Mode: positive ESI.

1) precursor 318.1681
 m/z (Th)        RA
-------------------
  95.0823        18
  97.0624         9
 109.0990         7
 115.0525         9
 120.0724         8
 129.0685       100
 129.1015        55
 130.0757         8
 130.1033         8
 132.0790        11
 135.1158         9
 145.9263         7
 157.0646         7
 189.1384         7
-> Best ion formula, uncertain: C18H24NO4+. Estimated probability 0.83. Eluted at 478 s.
Peak formulas, by exact mass: 97.0624 C6H9O+ | 109.0990 C8H13+ | 115.0525 C9H7+ | 129.0685 C10H9+ | 132.0790 C9H10N+ | 135.1158 C10H15+ | 157.0646 C11H9O+

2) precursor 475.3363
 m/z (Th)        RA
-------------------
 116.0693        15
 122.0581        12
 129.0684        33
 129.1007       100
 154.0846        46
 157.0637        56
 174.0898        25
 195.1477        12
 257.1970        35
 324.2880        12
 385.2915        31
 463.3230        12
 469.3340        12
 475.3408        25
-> Fragments with one fitting formula: 116.0693 C5H10NO2+. Candidate ion formulas, none certain: C24H47N2O7+ 0.13. Eluted at 439 s.

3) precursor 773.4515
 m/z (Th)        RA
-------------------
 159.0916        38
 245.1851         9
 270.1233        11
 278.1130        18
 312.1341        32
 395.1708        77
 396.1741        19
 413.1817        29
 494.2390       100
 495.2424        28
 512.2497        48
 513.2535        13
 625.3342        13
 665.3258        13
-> Best ion formula, uncertain: C38H61N8O9+. This ion alone may not settle the call. Estimated probability 0.52. Eluted at 454 s.
Peak formulas, by exact mass: 159.0916 C10H11N2+

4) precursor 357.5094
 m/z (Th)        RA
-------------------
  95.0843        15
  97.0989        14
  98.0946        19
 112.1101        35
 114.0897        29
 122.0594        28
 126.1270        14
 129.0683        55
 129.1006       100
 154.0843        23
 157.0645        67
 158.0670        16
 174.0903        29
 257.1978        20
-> Fragments with one fitting formula: 126.1270 C8H16N+, 112.1101 C7H14N+, 98.0946 C6H12N+, 97.0989 C7H13+. Eluted at 491 s.

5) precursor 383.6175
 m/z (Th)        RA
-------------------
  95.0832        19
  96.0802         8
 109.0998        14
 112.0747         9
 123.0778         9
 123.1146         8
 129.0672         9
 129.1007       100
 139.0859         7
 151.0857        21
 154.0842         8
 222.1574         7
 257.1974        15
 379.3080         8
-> Unassigned. Eluted at 425 s.

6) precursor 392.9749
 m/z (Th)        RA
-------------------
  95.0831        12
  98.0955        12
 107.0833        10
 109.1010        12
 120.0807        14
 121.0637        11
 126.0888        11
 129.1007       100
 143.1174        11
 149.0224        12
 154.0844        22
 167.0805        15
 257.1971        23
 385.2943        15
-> Fragments with one fitting formula: 109.1010 C8H13+, 98.0955 C6H12N+. Eluted at 428 s.

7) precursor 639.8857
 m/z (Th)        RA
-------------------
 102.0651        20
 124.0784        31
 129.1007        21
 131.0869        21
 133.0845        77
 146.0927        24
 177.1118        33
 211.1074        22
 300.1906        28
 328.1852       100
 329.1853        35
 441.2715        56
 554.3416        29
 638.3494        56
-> Unassigned. Eluted at 484 s.

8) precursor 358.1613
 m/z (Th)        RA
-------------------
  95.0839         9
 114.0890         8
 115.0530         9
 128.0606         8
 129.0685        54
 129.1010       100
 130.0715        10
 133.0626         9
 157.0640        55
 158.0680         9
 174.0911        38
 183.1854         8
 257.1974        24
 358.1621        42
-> Best ion formula, uncertain: C18H25NNaO5+. This spectrum alone may not be enough to confirm it. Estimated probability 0.58. Eluted at 477 s.
Peak formulas, by exact mass: 114.0890 C6H12NO+ | 115.0530 C9H7+ | 129.0685 C10H9+ | 157.0640 C11H9O+ | 174.0911 C11H12NO+ | 358.1621 C18H25NNaO5+ (precursor)

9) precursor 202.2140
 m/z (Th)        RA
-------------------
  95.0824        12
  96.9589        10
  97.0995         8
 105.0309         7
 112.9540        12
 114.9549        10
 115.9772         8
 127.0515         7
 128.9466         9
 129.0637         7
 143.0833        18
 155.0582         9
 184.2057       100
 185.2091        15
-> Best ion formula, uncertain: C12H28NO+. Estimated probability 0.59. Eluted at 449 s.
Peak formulas, by exact mass: 97.0995 C7H13+ | 184.2057 C12H26N+

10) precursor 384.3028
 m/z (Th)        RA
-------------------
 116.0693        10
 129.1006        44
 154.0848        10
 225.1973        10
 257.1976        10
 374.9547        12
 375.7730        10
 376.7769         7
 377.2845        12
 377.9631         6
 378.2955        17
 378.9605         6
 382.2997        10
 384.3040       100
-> Fragments with one fitting formula: 116.0693 C5H10NO2+. Eluted at 418 s.

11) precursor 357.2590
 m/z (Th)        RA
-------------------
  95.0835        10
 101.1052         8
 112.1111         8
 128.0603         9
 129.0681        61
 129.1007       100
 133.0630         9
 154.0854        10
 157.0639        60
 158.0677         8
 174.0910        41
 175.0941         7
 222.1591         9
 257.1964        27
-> Fragments with one fitting formula: 112.1111 C7H14N+, 101.1052 C5H13N2+. Eluted at 465 s.

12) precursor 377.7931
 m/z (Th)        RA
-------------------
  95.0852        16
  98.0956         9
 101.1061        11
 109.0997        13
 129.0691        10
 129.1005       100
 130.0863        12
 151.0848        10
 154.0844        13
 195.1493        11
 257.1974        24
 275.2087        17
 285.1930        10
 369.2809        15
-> Fragments with one fitting formula: 129.0691 C10H9+, 101.1061 C5H13N2+, 98.0956 C6H12N+, 95.0852 C7H11+. Eluted at 442 s.

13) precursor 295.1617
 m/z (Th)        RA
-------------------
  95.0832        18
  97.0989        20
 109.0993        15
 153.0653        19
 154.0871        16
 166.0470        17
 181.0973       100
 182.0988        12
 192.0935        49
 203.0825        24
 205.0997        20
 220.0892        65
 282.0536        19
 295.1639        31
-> Best ion formula, uncertain: C15H23N2O4+. This spectrum alone may not be enough to confirm it. Eluted at 459 s.

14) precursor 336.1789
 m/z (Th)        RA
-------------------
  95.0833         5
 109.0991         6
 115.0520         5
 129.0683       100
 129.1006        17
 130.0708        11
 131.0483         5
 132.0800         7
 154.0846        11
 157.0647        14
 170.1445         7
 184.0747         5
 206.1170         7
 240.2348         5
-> Best ion formula, uncertain: C18H26NO5+. Estimated probability 0.66. Eluted at 480 s.
Peak formulas, by exact mass: 95.0833 C7H11+ | 109.0991 C8H13+ | 115.0520 C9H7+ | 129.0683 C10H9+ | 131.0483 C9H7O+ | 132.0800 C9H10N+ | 154.0846 C8H12NO2+ | 157.0647 C11H9O+ | 184.0747 C12H10NO+ | 206.1170 C12H16NO2+

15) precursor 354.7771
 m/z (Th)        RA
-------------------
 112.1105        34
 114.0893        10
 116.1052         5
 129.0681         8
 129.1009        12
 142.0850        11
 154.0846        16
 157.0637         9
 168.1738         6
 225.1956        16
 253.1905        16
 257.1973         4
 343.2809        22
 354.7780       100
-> Fragments with one fitting formula: 112.1105 C7H14N+. Eluted at 469 s.

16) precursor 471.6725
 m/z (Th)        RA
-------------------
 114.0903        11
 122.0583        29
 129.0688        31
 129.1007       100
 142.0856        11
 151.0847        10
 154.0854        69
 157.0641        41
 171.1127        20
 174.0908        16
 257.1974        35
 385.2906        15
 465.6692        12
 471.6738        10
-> Unassigned. Eluted at 462 s.

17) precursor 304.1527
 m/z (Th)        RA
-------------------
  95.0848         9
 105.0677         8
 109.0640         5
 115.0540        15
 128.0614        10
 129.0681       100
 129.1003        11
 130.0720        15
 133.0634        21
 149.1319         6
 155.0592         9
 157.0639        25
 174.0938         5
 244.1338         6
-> Best ion formula, uncertain: C17H22NO4+. This scan alone may not settle the call. Estimated probability 0.73. Eluted at 477 s.
Peak formulas, by exact mass: 95.0848 C7H11+ | 105.0677 C8H9+ | 109.0640 C7H9O+ | 115.0540 C9H7+ | 129.0681 C10H9+ | 133.0634 C9H9O+ | 149.1319 C11H17+ | 157.0639 C11H9O+

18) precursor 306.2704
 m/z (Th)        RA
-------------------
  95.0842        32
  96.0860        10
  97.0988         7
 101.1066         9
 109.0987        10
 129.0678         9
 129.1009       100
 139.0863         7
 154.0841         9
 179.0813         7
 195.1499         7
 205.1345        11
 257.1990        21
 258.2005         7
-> Fragments with one fitting formula: 101.1066 C5H13N2+, 97.0988 C7H13+. Eluted at 451 s.

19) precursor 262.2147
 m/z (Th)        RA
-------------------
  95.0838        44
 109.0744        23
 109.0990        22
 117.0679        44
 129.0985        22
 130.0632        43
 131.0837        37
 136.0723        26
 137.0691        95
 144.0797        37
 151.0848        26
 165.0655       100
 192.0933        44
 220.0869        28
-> Not annotated. Eluted at 471 s.

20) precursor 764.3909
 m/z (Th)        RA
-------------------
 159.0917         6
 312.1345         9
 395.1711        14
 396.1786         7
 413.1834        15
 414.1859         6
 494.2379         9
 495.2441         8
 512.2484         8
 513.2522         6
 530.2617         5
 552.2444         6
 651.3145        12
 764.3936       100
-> Unknown. Eluted at 433 s.

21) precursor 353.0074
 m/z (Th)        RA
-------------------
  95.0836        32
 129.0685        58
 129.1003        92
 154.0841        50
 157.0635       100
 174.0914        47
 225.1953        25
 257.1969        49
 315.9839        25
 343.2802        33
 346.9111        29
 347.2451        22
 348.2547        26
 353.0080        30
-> No confident match or formula. Eluted at 459 s.

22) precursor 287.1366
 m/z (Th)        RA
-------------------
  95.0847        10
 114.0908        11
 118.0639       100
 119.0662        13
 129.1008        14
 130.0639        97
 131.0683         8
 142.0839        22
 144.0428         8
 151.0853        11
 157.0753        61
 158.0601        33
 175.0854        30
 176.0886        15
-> Candidate ion formulas, none certain: C16H19N2O3+ 0.67. The first would be C16H18N2O3 as [M+H]+. Assuming C16H19N2O3+: fragments: 175.0854 C10H11N2O+, 158.0601 C10H8NO+, 157.0753 C10H9N2+, 151.0853 C8H11N2O+, 144.0428 C9H6NO+, 142.0839 C7H12NO2+, 130.0639 C9H8N+, 118.0639 C8H8N+, 114.0908 C6H12NO+, 95.0847 C7H11+. Eluted at 464 s.

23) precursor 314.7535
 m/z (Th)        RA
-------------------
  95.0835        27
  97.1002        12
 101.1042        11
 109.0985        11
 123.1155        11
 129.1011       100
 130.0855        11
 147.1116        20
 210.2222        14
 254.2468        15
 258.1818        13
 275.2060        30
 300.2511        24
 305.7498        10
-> Fragments with one fitting formula: 97.1002 C7H13+. Eluted at 488 s.

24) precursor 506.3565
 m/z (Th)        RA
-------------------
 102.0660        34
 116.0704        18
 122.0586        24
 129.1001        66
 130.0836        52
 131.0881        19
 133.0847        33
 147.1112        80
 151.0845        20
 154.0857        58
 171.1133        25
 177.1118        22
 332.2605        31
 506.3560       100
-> Likely formula C28H47N3O5 ([M+H]+, ion C28H48N3O5+). This scan alone may not settle the call. Estimated probability 0.75. Eluted at 479 s.
Peak formulas, by exact mass: 102.0660 C3H8N3O+ | 116.0704 C5H10NO2+ | 122.0586 C7H8NO+ | 130.0836 C6H12NO2+ | 147.1112 C6H15N2O2+ | 151.0845 C8H11N2O+ | 154.0857 C8H12NO2+ | 171.1133 C13H15+ | 506.3560 C28H48N3O5+ (precursor)

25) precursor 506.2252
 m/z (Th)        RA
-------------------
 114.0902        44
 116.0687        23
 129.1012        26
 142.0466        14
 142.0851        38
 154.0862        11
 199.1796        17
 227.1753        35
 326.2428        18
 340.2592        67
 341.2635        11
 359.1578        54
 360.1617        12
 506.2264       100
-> Likely formula C26H33N3O6 ([M+Na]+, ion C26H33N3NaO6+). This ion alone may not settle the call. Estimated probability 0.79. Eluted at 417 s.
Peak formulas, by exact mass: 114.0902 C6H12NO+ | 116.0687 C5H10NO2+ | 142.0466 C4H9NNaO3+ | 142.0851 C7H12NO2+ | 154.0862 C8H12NO2+ | 199.1796 C11H23N2O+ | 506.2264 C26H33N3NaO6+ (precursor)

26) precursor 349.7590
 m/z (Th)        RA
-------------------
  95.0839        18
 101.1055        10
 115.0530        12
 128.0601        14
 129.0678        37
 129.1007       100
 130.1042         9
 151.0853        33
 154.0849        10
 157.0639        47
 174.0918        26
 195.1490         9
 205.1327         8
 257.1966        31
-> Fragments with one fitting formula: 101.1055 C5H13N2+. Eluted at 442 s.

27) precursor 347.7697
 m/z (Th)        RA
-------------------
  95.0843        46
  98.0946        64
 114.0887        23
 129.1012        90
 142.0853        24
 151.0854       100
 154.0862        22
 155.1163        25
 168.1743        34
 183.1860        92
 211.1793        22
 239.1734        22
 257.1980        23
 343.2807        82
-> Fragments with one fitting formula: 98.0946 C6H12N+. Eluted at 458 s.

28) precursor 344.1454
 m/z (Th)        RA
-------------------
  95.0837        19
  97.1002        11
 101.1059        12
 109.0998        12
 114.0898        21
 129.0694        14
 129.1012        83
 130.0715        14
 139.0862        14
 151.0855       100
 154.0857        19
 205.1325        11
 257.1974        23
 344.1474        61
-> Fragments with one fitting formula: 101.1059 C5H13N2+, 97.1002 C7H13+. Eluted at 420 s.

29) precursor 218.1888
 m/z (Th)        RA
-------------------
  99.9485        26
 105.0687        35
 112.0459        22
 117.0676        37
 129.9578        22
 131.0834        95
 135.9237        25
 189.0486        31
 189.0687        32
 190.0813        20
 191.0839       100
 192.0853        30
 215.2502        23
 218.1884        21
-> Best ion formula, uncertain: C15H24N+. Much of the strong signal is not assigned to this ion. Eluted at 428 s.

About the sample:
Species: Xenorhabdus
Mass spectrometer: impact
Preparation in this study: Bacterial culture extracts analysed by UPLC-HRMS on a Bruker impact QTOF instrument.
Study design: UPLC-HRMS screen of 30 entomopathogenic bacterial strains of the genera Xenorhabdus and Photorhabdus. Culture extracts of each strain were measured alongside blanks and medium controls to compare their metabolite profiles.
Dataset: Xenorhabdus Photorhabdus GoetheUni
Tags: Xenorhabdus, Photorhabus
